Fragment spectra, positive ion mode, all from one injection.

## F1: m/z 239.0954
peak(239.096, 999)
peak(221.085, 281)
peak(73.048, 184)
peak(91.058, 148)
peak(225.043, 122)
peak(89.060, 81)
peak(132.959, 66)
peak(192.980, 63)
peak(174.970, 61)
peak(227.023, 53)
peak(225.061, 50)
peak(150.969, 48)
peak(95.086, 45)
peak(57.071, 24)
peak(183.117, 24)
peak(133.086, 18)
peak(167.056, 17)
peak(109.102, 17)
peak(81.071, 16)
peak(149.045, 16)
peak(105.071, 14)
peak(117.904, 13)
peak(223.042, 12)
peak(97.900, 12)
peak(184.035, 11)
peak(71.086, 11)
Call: Reads as siloxane background ion. Estimated probability 0.95. Elutes at 651 s.

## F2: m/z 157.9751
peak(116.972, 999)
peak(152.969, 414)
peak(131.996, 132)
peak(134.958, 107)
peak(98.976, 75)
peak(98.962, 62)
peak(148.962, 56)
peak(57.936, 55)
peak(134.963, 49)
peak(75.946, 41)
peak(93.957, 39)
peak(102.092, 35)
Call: Reads as inorganic or metal-containing ion. Estimated probability 0.80. Elutes at 651 s.

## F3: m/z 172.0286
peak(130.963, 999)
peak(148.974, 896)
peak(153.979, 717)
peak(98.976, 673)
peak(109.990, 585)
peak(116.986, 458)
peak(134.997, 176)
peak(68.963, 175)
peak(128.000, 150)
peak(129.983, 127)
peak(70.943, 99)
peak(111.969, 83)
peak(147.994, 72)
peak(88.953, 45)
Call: Reads as inorganic or metal-containing ion. Estimated probability 0.80. Elutes at 652 s.

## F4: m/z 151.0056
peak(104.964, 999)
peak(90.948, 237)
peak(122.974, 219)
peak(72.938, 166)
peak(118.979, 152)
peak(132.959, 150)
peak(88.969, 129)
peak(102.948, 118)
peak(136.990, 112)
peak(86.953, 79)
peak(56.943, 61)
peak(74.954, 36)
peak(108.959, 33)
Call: Reads as inorganic or metal-containing ion. Estimated probability 0.80. Elutes at 652 s.

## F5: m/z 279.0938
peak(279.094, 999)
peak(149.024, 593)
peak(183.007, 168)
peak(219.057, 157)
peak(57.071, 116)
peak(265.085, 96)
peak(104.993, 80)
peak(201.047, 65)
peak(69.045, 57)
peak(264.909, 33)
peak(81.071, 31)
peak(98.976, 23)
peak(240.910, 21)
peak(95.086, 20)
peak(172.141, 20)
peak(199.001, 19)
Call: Losses from the precursor: C6H6 to 201.047. Ion formula probably C18H16OP+. The call may need more than this one scan. Elutes at 652 s.

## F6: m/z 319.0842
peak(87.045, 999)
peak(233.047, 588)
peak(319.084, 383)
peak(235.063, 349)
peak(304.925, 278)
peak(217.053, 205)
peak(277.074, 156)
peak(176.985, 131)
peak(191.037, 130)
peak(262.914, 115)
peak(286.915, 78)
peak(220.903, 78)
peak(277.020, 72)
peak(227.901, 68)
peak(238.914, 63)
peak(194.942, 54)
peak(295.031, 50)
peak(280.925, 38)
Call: Losses from the precursor: C2H2O to 277.074. Low-mass fragments fit 87.045 C4H7O2+. Formula: undetermined. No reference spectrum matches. Elutes at 653 s.

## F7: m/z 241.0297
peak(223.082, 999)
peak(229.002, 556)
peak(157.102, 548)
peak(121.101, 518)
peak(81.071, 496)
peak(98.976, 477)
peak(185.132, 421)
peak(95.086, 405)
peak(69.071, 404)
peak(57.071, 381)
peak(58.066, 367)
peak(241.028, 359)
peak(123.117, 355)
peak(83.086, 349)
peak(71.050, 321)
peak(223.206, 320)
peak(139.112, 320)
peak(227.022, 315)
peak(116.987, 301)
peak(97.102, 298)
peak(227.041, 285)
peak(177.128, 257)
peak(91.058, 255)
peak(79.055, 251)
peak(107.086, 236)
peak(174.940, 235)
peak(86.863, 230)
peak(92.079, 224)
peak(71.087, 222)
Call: Low-mass fragments fit 79.055 C6H7+, 71.050 C4H7O+. Formula: undetermined. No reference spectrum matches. Elutes at 657 s.

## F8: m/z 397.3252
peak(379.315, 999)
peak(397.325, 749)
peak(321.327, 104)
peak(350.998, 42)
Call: Losses from the precursor: H2O to 379.315. Candidate ion formulas, none certain: C23H45N2OS+ (score 0.33, explains 43%). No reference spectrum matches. Elutes at 658 s.

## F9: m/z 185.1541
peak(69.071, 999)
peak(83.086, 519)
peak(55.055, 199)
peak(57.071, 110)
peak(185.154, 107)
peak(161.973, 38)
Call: C11H21O2+; most likely C11H20O2 as [M+H]+. No structure assigned. Estimated probability 0.88. Elutes at 661 s.
Candidates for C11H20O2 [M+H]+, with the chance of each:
- 0.05 6E-Nonenyl acetate, CCC=CCCCCCOC(C)=O
- 0.05 3,7-dimethyloct-6-en-1-yl formate, CC(C)=CCCC(C)CCOC=O
- 0.90 none of these

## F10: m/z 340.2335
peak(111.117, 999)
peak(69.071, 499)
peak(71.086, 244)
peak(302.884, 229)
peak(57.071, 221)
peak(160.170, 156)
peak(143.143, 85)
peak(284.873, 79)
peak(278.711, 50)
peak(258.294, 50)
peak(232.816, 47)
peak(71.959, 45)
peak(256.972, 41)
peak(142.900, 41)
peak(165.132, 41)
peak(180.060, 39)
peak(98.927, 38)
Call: Losses from the precursor: C6H12O6 to 160.170. Ion formula probably C15H34NO7+. Estimated probability 0.64. Elutes at 662 s.

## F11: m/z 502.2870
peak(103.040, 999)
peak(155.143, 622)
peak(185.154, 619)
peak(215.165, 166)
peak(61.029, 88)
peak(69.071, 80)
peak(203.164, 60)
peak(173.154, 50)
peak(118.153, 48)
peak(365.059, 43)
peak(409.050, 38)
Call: Fragment formulas: 155.143 C10H19O+, 103.040 C4H7O3+. C21H44NO12+; most likely C21H40O12 as [M+NH4]+. No structure assigned. Estimated probability 0.87. Elutes at 665 s.

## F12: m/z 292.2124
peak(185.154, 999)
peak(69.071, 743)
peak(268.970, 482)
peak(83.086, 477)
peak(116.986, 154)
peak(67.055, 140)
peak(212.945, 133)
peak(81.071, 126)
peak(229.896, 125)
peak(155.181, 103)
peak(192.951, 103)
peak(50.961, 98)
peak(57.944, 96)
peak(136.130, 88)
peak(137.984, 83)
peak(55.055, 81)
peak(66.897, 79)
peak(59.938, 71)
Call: Fragments: 185.154 C11H21O2+, 83.086 C6H11+, 69.071 C5H9+, 67.055 C5H7+. Ion formula probably C14H30NO5+. Estimated probability 0.79. Elutes at 666 s.

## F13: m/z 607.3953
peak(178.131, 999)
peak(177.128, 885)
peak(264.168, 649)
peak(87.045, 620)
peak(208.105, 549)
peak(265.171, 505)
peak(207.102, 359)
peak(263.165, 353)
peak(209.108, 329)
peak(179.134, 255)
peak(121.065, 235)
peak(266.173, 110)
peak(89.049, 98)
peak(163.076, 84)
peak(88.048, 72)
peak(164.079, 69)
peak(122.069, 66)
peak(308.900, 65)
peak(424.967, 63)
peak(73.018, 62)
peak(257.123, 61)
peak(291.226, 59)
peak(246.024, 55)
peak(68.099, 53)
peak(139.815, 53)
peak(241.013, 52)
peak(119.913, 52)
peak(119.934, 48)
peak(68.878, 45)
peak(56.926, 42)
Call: Low-mass fragments fit 121.065 C8H9O+, 87.045 C4H7O2+. Formula: undetermined. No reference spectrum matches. Elutes at 667 s.

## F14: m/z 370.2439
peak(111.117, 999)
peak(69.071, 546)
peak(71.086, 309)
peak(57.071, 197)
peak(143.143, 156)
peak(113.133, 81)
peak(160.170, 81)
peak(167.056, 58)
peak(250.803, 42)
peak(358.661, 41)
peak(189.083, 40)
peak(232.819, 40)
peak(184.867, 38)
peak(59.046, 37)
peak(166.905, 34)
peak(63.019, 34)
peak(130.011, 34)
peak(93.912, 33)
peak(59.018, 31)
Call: Assigned ions: 111.117 C8H15+, 71.086 C5H11+, 69.071 C5H9+, 57.071 C4H9+. Ion formula probably C16H36NO8+. Estimated probability 0.60. Elutes at 670 s.

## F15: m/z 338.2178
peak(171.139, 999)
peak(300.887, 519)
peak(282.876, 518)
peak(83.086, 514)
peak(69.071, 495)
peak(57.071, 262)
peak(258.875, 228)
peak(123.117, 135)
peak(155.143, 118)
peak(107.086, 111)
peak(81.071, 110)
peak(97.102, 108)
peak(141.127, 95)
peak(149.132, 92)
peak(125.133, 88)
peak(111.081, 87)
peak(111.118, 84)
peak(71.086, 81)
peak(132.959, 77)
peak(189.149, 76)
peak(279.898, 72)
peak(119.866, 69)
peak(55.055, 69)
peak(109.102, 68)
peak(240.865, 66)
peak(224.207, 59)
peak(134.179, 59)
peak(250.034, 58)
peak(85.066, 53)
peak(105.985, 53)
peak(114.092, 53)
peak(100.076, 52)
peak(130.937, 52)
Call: Low-mass fragments fit 171.139 C10H19O2+, 83.086 C6H11+, 69.071 C5H9+. Formula: undetermined. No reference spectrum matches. Elutes at 671 s.

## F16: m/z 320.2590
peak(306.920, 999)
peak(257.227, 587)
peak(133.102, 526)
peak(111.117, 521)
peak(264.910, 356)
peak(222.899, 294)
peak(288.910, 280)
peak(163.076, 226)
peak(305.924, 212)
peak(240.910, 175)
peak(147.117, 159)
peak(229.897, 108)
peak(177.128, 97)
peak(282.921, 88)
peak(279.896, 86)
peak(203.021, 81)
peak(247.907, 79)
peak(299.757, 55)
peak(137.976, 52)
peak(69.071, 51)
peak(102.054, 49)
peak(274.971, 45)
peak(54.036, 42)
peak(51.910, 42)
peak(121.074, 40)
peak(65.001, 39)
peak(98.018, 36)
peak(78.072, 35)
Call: Low-mass fragments fit 147.117 C11H15+, 133.102 C10H13+, 111.117 C8H15+. Formula: undetermined. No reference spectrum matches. Elutes at 672 s.

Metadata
Instrument: Q Exactive
Run type: blank
Study: Tiny Earth JGI strains Batch 1
